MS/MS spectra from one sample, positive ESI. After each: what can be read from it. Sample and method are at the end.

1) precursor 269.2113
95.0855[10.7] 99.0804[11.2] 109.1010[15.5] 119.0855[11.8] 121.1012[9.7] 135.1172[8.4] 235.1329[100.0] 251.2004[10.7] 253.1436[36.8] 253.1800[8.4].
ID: Tentative composition C16H29O3+. Much of the strong signal is not assigned to this ion. Observed at 30 s.

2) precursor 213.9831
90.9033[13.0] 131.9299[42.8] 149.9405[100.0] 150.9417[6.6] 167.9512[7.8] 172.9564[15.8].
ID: Likely inorganic or metal-containing ion. (p = 0.80). Observed at 61 s.

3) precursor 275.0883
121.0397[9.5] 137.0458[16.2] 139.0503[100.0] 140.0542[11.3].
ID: Fragments with one fitting formula: 139.0503 C6H7N2O2+. Formula candidates: C11H19N2O2S2+, score 0.22. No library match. Observed at 87 s.

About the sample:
Species: Homo sapiens
Acquired on: Q Exactive
Clinical group: cystic fibrosis
Method: HILIC positive DDA Q Exactive
Aspergillus reads: absent
Treatment: tobramycin
Material: sputum
Extract: methanol, then water/methanol 4:1
Title: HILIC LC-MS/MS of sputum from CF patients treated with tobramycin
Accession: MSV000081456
